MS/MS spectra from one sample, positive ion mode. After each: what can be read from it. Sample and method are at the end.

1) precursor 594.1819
strong (>30%): 594.188 337.108 [C20H17O5+] 207.064 [C11H11O4+]
medium (5-30%): 592.261 481.963 369.118 [C17H21O9+] 351.103 [C24H15O3+] 305.073 208.070 195.068
Which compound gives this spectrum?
Tentative composition C27H32NO14+. (p = 0.59). tR 103 s.

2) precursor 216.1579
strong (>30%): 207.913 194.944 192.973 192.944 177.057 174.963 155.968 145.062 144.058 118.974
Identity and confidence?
Tentative composition C11H22NO3+. A better scan would help confirm this. Some main peaks are unassigned, so the spectrum may be mixed. tR 117 s.

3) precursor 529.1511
strong (>30%): 529.153 [C21H30NaO14+ precursor]
medium (5-30%): 527.182 441.123 347.098 188.068 185.046 [C8H9O5+] 183.064
weak (<5%): 503.049 406.862 219.014 [C7H7O8+]
Which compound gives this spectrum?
Tentative composition C21H30NaO14+. (p = 0.58). tR 123 s.

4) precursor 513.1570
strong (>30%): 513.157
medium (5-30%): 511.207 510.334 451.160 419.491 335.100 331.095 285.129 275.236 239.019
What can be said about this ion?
The ion is C21H30NaO13+. This ion alone may not settle the call. tR 136 s.

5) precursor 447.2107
strong (>30%): 447.211 [C23H31N2O7+ precursor] 134.058
medium (5-30%): 359.131 353.071 329.083 152.108 [C9H14NO+] 135.062 121.063 [C8H9O+] 116.050 [C8H6N+]
weak (<5%): 397.110
What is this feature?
Ion C23H31N2O7+, likely [M+H]+ of C23H30N2O7; structure open. Likely class: Benzene and substituted derivatives. A better scan would help confirm this. (p = 0.91). tR 159 s.
Possible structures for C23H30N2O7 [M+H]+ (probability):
- 16% CNCCc1ccc(OC2OC(COC(=O)c3ccccc3NC)C(O)C(O)C2O)cc1 (in silico)
- 84% something else

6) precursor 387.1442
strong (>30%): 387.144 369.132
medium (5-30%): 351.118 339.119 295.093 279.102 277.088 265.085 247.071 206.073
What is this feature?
Tentative composition C21H23O7+. tR 177 s.

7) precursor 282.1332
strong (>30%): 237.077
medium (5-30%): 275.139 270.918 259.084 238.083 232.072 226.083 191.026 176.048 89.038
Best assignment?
Neutral losses: C2H7N to 237.077. Ranked ion formulas (unconfirmed): C14H20NO5+ 0.39. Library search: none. tR 198 s.

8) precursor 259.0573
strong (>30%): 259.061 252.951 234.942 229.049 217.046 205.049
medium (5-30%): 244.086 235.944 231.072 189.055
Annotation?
The ion is C12H12NaO5+. This ion alone may not settle the call. tR 200 s.

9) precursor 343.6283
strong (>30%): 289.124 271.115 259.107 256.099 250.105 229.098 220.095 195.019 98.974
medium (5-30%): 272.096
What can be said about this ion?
Formula: undetermined. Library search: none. tR 225 s.

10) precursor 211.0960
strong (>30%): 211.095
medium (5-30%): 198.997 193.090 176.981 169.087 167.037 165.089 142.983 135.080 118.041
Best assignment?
Ion C11H15O4+, likely [M+H]+ of C11H14O4; structure open. tR 231 s.

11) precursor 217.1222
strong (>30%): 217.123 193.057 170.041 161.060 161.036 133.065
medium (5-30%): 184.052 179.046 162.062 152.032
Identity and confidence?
The ion is C14H17O2+. Some main peaks are unassigned, so the spectrum may be mixed. tR 327 s.

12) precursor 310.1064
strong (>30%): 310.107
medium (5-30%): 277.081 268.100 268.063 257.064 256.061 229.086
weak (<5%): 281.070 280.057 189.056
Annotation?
Tentative composition C18H16NO4+. tR 362 s.

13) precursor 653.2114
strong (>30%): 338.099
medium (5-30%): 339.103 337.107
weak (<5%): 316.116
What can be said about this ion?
Ion C34H34N2NaO10+, likely [2M+Na]+ of C17H17NO5; structure open. This ion alone may not settle the call. (p = 0.86). tR 362 s.

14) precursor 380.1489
strong (>30%): 380.149 [C22H22NO5+ precursor]
medium (5-30%): 350.101 [C20H16NO5+ loss of C2H6] 323.110 322.106 [C19H16NO4+ loss of C3H6O]
weak (<5%): 365.134 362.138 [C22H20NO4+ loss of H2O] 338.140 [C20H20NO4+ loss of C2H2O] 307.081 306.079 280.096 [C17H14NO3+]
Identity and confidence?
Ion C22H22NO5+, likely [M+H]+ of C22H21NO5; structure open. (p = 0.73). tR 391 s.

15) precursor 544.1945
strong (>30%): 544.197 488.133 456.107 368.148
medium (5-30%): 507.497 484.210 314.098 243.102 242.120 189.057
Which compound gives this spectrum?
Neutral losses: C4H8 to 488.133. Ranked ion formulas (unconfirmed): C31H30NO8+ 0.13; C29H31NNaO8+ 0.08. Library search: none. tR 462 s.

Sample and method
Organism or sample type: Citrus sinensis
Mass spectrometer: maXis 4G
Preparation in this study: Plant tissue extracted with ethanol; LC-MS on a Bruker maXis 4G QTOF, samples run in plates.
Run details: material: Roots; strain: Hamlin
Dataset: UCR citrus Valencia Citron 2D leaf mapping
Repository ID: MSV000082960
